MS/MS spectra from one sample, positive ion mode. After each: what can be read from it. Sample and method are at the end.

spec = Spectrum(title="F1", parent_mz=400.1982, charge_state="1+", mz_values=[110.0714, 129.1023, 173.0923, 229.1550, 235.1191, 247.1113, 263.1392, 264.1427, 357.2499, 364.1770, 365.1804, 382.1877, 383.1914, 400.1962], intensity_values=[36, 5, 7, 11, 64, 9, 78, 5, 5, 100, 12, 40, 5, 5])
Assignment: Mass differences fit H2O to 382.1877, 2 H2O to 364.1770. Assigned ions: 382.1877 C20H24N5O3+, 364.1770 C20H22N5O2+, 263.1392 C14H19N2O3+, 235.1191 C11H15N4O2+. [M+H]+ of C20H25N5O4; a weak lead is NC(Cc1cnc[nH]1)C(=O)N1CCCC1C(=O)NC(Cc1ccccc1)C(=O)O or something close to it. Likely class: Polypeptides. It comes off at 1.3 min.
Structure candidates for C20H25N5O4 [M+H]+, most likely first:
NC(Cc1cnc[nH]1)C(=O)N1CCCC1C(=O)NC(Cc1ccccc1)C(=O)O, p=0.62
something else, p=0.38

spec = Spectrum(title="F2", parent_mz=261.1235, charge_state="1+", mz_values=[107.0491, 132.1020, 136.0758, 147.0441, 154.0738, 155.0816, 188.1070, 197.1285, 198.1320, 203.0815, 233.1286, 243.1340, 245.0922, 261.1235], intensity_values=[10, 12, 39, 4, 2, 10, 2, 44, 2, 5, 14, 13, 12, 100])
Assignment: Mass differences fit CO to 233.1286. Assigned ions: 245.0922 C13H13N2O3+, 233.1286 C13H17N2O2+, 155.0816 C7H11N2O2+, 136.0758 C8H10NO+. Ion formula C14H17N2O3+; adduct and structure open. Likely class: Carboxylic acids and derivatives. It comes off at 1.4 min.

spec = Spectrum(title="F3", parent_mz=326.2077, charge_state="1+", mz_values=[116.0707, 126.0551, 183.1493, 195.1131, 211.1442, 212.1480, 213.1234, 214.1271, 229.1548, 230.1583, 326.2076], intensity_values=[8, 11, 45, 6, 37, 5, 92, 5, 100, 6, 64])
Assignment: Assigned ions: 229.1548 C11H21N2O3+, 213.1234 C10H17N2O3+, 211.1442 C11H19N2O2+, 183.1493 C10H19N2O+, 126.0551 C6H8NO2+, 116.0707 C5H10NO2+. [M+H]+ of C16H27N3O4; a weak lead is Pro-Pro-Ile, CCC(C)C(NC(=O)C1CCCN1C(=O)C1CCCN1)C(=O)O or something close to it. Likely class: Polypeptides. It comes off at 1.4 min.
Structure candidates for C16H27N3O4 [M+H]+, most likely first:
Pro-Ile-Pro, CCC(C)C(NC(=O)C1CCCN1)C(=O)N1CCCC1C(=O)O, p=0.20
Pro-Pro-Ile, CCC(C)C(NC(=O)C1CCCN1C(=O)C1CCCN1)C(=O)O, p=0.11
Pro-Leu-Pro, CC(C)CC(NC(=O)C1CCCN1)C(=O)N1CCCC1C(=O)O, p=0.08
Pro-Pro-Leu, CC(C)CC(NC(=O)C1CCCN1C(=O)C1CCCN1)C(=O)O, p=0.05
something else, p=0.56

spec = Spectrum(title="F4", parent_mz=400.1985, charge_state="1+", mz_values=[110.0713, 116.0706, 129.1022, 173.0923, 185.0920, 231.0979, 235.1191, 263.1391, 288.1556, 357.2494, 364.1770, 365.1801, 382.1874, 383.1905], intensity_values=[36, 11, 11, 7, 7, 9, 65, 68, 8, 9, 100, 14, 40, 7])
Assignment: Mass differences fit H2O to 382.1874, 2 H2O to 364.1770. [M+H]+ of C20H25N5O4; a weak lead is NC(Cc1cnc[nH]1)C(=O)N1CCCC1C(=O)NC(Cc1ccccc1)C(=O)O or something close to it. Likely class: Polypeptides. It comes off at 1.4 min.
Structure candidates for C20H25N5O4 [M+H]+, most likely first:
NC(Cc1cnc[nH]1)C(=O)N1CCCC1C(=O)NC(Cc1ccccc1)C(=O)O, p=0.61
something else, p=0.39

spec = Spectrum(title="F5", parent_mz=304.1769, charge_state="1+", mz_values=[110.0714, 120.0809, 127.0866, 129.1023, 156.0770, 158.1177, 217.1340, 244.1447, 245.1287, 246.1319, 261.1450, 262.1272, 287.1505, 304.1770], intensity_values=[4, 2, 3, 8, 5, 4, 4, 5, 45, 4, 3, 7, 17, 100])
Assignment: Mass differences fit NH3 to 287.1505. [M+H]+ of C15H21N5O2; a weak lead is N=C(N)NCCCC1NC(=O)C(Cc2ccccc2)NC1=O or something close to it. Likely class: Carboxylic acids and derivatives. It comes off at 1.5 min.
Structure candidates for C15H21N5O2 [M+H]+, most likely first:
N=C(N)NCCCC1NC(=O)C(Cc2ccccc2)NC1=O, p=0.58
something else, p=0.42

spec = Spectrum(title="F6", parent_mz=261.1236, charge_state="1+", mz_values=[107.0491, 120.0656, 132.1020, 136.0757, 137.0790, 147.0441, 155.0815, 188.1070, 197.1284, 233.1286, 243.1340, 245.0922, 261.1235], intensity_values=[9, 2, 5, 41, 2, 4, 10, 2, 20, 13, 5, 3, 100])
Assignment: Mass differences fit CO to 233.1286. Fragment formulas: 233.1286 C13H17N2O2+, 155.0815 C7H11N2O2+, 136.0757 C8H10NO+, 107.0491 C7H7O+. [M+H]+ of C14H16N2O3; a weak lead is cyclo(tyrosyl-prolyl), O=C1NC(Cc2ccc(O)cc2)C(=O)N2CCCC12 or something close to it. Likely class: Carboxylic acids and derivatives. It comes off at 1.5 min.
Structure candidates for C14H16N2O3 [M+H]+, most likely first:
cyclo(tyrosyl-prolyl), O=C1NC(Cc2ccc(O)cc2)C(=O)N2CCCC12, p=0.50
something else, p=0.50

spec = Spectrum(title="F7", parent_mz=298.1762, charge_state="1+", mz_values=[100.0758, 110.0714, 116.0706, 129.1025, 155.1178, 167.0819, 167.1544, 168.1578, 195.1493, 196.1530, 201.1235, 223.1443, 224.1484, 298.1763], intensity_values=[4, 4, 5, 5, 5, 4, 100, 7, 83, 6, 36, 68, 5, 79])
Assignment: Mass differences fit C2H5NO2 to 223.1443. Best ion formula, uncertain: C14H24N3O4+. It comes off at 1.6 min.

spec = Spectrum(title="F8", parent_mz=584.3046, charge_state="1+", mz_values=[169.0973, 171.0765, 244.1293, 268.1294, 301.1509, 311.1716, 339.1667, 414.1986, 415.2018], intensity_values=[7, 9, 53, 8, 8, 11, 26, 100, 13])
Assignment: Best ion formula, uncertain: C25H42N7O9+. It comes off at 1.6 min.

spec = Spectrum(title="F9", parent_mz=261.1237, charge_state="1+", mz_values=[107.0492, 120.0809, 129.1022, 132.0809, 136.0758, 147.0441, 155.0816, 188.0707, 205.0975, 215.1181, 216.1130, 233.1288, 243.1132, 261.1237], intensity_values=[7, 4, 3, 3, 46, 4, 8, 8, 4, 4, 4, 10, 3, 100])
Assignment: Mass differences fit CO to 233.1288. Ion formula C14H17N2O3+; adduct and structure open. A better scan would help confirm this. It comes off at 1.7 min.

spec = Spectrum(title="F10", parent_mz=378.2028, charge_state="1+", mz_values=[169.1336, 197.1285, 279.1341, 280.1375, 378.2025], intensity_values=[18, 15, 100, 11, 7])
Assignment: Main product ions: 279.1341 C14H19N2O4+, 197.1285 C10H17N2O2+, 169.1336 C9H17N2O+. [M+H]+ of C19H27N3O5; a weak lead is Val-Pro-Tyr, CC(C)C(N)C(=O)N1CCCC1C(=O)NC(Cc1ccc(O)cc1)C(=O)O or something close to it. Likely class: Carboxylic acids and derivatives. It comes off at 1.7 min.
Structure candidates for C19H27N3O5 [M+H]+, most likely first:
Val-Pro-Tyr, CC(C)C(N)C(=O)N1CCCC1C(=O)NC(Cc1ccc(O)cc1)C(=O)O, p=0.63
something else, p=0.37

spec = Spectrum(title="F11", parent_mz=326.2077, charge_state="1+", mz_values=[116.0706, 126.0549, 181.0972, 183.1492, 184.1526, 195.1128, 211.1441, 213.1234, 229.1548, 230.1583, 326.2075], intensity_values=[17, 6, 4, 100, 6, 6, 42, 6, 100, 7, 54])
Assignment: Fragments: 229.1548 C11H21N2O3+, 211.1441 C11H19N2O2+, 195.1128 C10H15N2O2+, 183.1492 C10H19N2O+, 126.0549 C6H8NO2+, 116.0706 C5H10NO2+. [M+H]+ of C16H27N3O4; a weak lead is Pro-Pro-Ile, CCC(C)C(NC(=O)C1CCCN1C(=O)C1CCCN1)C(=O)O or something close to it. Likely class: Polypeptides. It comes off at 1.7 min.
Structure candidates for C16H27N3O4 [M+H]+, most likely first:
Pro-Ile-Pro, CCC(C)C(NC(=O)C1CCCN1)C(=O)N1CCCC1C(=O)O, p=0.20
Pro-Pro-Ile, CCC(C)C(NC(=O)C1CCCN1C(=O)C1CCCN1)C(=O)O, p=0.11
Pro-Leu-Pro, CC(C)CC(NC(=O)C1CCCN1)C(=O)N1CCCC1C(=O)O, p=0.08
Pro-Pro-Leu, CC(C)CC(NC(=O)C1CCCN1C(=O)C1CCCN1)C(=O)O, p=0.05
something else, p=0.56

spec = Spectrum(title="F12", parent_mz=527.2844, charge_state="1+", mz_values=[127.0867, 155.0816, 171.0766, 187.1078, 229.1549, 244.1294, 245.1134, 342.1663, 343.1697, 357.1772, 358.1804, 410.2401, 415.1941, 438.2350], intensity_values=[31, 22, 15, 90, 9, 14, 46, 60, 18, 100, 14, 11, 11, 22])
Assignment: Likely formula C23H38N6O8 ([M+H]+, ion C23H39N6O8+). A better scan would help confirm this. It comes off at 1.7 min.

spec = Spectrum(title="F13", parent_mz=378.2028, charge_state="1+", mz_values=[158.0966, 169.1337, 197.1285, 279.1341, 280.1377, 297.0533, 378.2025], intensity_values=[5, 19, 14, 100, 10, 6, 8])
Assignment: [M+H]+ of C19H27N3O5; a weak lead is Val-Pro-Tyr, CC(C)C(N)C(=O)N1CCCC1C(=O)NC(Cc1ccc(O)cc1)C(=O)O or something close to it. Likely class: Carboxylic acids and derivatives. It comes off at 1.8 min.
Structure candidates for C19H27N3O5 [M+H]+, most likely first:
Val-Pro-Tyr, CC(C)C(N)C(=O)N1CCCC1C(=O)NC(Cc1ccc(O)cc1)C(=O)O, p=0.63
something else, p=0.37

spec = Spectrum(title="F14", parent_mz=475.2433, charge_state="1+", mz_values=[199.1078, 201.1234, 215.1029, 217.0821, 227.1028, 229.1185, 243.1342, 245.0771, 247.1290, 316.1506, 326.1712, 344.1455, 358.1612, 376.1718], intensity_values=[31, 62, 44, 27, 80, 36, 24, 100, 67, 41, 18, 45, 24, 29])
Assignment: Formula: undetermined. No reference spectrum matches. It comes off at 1.8 min.

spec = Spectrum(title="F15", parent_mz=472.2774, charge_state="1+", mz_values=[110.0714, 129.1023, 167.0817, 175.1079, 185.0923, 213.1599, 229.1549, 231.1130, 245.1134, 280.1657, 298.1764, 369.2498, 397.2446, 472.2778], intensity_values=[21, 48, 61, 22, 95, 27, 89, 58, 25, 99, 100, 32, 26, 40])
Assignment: Mass differences fit C2H5NO2 to 397.2446. Fragments: 298.1764 C14H24N3O4+, 280.1657 C14H22N3O3+. Likely formula C21H37N5O7 ([M+H]+, ion C21H38N5O7+). It comes off at 1.9 min.

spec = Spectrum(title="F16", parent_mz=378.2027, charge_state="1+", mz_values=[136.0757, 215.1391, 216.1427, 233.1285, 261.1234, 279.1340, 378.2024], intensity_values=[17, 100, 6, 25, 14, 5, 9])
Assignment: Fragment formulas: 233.1285 C13H17N2O2+, 215.1391 C10H19N2O3+. [M+H]+ of C19H27N3O5; probably Tyr-Pro-Val, CC(C)C(NC(=O)C1CCCN1C(=O)C(N)Cc1ccc(O)cc1)C(=O)O or a near isomer. Likely class: Carboxylic acids and derivatives. It comes off at 1.9 min.
Structure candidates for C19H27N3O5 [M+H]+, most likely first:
Tyr-Pro-Val, CC(C)C(NC(=O)C1CCCN1C(=O)C(N)Cc1ccc(O)cc1)C(=O)O, p=0.74
something else, p=0.26

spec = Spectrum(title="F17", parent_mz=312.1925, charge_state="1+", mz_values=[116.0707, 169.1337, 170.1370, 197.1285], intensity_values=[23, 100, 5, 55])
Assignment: Peaks explained: 197.1285 C10H17N2O2+, 169.1337 C9H17N2O+, 116.0707 C5H10NO2+. [M+H]+ of C15H25N3O4; a weak lead is Pro-Val-Pro, CC(C)C(NC(=O)C1CCCN1)C(=O)N1CCCC1C(=O)O or something close to it. Likely class: Carboxylic acids and derivatives. It comes off at 1.9 min.
Structure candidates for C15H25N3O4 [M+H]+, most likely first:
Pro-Val-Pro, CC(C)C(NC(=O)C1CCCN1)C(=O)N1CCCC1C(=O)O, p=0.30
Val-pro-pro, CC(C)C(N)C(=O)N1CCCC1C(=O)N1CCCC1C(=O)O, p=0.11
something else, p=0.59

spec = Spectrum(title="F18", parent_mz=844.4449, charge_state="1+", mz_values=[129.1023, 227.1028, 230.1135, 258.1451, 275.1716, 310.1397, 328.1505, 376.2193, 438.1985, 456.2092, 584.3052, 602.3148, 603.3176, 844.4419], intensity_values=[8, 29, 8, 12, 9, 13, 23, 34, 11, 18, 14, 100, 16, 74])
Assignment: Fragments: 328.1505 C14H22N3O6+, 310.1397 C14H20N3O5+, 227.1028 C10H15N2O4+. Best ion formula, uncertain: C36H62N9O14+. It comes off at 1.9 min.

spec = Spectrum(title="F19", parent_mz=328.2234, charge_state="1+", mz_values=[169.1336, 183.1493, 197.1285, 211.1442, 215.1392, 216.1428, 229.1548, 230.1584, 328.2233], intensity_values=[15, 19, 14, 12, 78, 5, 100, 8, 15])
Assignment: Fragments: 229.1548 C11H21N2O3+, 215.1392 C10H19N2O3+, 183.1493 C10H19N2O+, 169.1336 C9H17N2O+. [M+H]+ of C16H29N3O4; a weak lead is Diprotin B, CC(C)CC(NC(=O)C1CCCN1C(=O)C(N)C(C)C)C(=O)O or something close to it. Likely class: Carboxylic acids and derivatives. It comes off at 1.9 min.
Structure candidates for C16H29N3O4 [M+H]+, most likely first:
Diprotin B, CC(C)CC(NC(=O)C1CCCN1C(=O)C(N)C(C)C)C(=O)O, p=0.39
CCC(C)C(NC(=O)C1CCCN1C(=O)C(N)C(C)C)C(=O)O, p=0.31
something else, p=0.30

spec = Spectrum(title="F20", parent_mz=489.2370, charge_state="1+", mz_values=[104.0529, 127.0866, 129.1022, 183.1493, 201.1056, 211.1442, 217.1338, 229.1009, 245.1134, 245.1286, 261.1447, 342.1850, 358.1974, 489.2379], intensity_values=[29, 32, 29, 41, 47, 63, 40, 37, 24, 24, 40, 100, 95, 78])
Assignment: Best ion formula, uncertain: C21H37N4O7S+. It comes off at 2.0 min.

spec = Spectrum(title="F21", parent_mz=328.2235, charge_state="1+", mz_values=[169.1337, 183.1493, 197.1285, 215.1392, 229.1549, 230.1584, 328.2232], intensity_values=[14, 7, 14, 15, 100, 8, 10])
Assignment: Fragments: 229.1549 C11H21N2O3+, 215.1392 C10H19N2O3+, 197.1285 C10H17N2O2+, 169.1337 C9H17N2O+. [M+H]+ of C16H29N3O4; a weak lead is Diprotin B, CC(C)CC(NC(=O)C1CCCN1C(=O)C(N)C(C)C)C(=O)O or something close to it. Likely class: Carboxylic acids and derivatives. It comes off at 2.0 min.
Structure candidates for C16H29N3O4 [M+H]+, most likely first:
Diprotin B, CC(C)CC(NC(=O)C1CCCN1C(=O)C(N)C(C)C)C(=O)O, p=0.40
CCC(C)C(NC(=O)C1CCCN1C(=O)C(N)C(C)C)C(=O)O, p=0.31
something else, p=0.29

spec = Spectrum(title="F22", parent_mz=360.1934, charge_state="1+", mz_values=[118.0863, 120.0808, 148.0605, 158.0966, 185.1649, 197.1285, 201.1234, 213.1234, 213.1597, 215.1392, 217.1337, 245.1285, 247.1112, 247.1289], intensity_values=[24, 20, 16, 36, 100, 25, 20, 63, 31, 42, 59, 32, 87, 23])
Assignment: Best ion formula, uncertain: C19H26N3O4+. A better scan would help confirm this. It comes off at 2.1 min.
Structure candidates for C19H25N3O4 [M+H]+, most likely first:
Pro-Phe-Pro, O=C(NC(Cc1ccccc1)C(=O)N1CCCC1C(=O)O)C1CCCN1, p=0.15
Phe-Pro-Pro, NC(Cc1ccccc1)C(=O)N1CCCC1C(=O)N1CCCC1C(=O)O, p=0.12
something else, p=0.73

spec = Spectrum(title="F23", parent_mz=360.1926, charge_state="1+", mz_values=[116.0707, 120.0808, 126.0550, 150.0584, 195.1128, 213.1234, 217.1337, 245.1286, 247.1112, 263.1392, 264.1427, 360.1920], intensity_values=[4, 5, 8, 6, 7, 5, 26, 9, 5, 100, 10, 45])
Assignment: Fragments: 263.1392 C14H19N2O3+, 245.1286 C14H17N2O2+, 217.1337 C13H17N2O+. [M+H]+ of C19H25N3O4; a weak lead is Pro-Pro-Phe, O=C(O)C(Cc1ccccc1)NC(=O)C1CCCN1C(=O)C1CCCN1 or something close to it. Likely class: Polypeptides. It comes off at 2.2 min.
Structure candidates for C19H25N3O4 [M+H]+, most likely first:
Pro-Pro-Phe, O=C(O)C(Cc1ccccc1)NC(=O)C1CCCN1C(=O)C1CCCN1, p=0.55
Pro-Phe-Pro, O=C(NC(Cc1ccccc1)C(=O)N1CCCC1C(=O)O)C1CCCN1, p=0.07
Phe-Pro-Pro, NC(Cc1ccccc1)C(=O)N1CCCC1C(=O)N1CCCC1C(=O)O, p=0.03
something else, p=0.35

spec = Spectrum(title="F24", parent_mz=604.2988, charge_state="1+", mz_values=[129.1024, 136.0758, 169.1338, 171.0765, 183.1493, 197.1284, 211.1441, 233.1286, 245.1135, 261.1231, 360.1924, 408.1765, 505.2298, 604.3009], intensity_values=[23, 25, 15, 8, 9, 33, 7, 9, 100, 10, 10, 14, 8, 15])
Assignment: Main product ions: 245.1135 C10H17N2O5+, 197.1284 C10H17N2O2+, 136.0758 C8H10NO+. Likely formula C29H41N5O9 ([M+H]+, ion C29H42N5O9+). It comes off at 2.2 min.

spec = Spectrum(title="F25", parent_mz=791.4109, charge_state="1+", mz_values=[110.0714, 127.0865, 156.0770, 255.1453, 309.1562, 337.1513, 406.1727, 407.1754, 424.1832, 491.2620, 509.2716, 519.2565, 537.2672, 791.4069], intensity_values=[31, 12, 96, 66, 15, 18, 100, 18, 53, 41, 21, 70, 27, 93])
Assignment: Low-mass fragments fit 156.0770 C6H10N3O2+, 127.0865 C6H11N2O+, 110.0714 C5H8N3+. Often a marker: 110.0714 (histidine immonium); isomers are possible. Formula: undetermined. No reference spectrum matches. It comes off at 2.3 min.

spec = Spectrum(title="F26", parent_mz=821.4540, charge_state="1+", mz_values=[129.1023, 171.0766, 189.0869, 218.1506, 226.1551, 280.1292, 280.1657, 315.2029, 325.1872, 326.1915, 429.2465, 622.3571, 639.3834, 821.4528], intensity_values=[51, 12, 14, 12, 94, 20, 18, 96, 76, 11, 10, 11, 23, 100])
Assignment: Likely formula C37H60N10O11 ([M+H]+, ion C37H61N10O11+). It comes off at 2.3 min.

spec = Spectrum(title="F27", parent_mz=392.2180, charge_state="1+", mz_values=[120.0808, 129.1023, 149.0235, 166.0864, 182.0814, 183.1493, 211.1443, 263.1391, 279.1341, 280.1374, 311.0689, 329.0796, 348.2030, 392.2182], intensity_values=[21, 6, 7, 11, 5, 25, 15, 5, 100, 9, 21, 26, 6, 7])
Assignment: Assigned ions: 279.1341 C14H19N2O4+, 183.1493 C10H19N2O+, 120.0808 C8H10N+. [M+H]+ of C20H29N3O5; a weak lead is Ile-Pro-Tyr, CCC(C)C(N)C(=O)N1CCCC1C(=O)NC(Cc1ccc(O)cc1)C(=O)O or something close to it. It comes off at 2.3 min.

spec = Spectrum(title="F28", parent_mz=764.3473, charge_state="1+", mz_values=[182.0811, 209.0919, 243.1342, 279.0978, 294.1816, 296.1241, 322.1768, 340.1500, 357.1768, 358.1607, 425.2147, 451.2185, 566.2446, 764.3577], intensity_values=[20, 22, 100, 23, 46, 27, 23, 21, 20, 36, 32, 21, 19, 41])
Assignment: Formula: undetermined. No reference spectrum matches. It comes off at 2.3 min.

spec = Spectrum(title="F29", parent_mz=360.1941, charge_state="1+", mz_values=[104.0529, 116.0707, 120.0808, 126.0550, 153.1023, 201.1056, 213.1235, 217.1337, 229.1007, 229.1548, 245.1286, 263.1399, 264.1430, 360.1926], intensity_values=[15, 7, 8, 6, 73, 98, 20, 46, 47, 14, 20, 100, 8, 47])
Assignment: Peaks explained: 263.1399 C14H19N2O3+, 229.1007 C10H17N2O2S+, 201.1056 C9H17N2OS+, 153.1023 C8H13N2O+. Likely formula C16H29N3O4S ([M+H]+, ion C16H30N3O4S+). It comes off at 2.4 min.

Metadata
Sample origin: Pseudomonas sp. OV184
MS platform: Q Exactive
Medium: R2A
Strain: Pseudomonas sp. OV184
Extract: methanol-water (1:1)
Method: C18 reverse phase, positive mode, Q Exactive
Material: culture supernatant
Project: Populus trees 153 microbial isolates
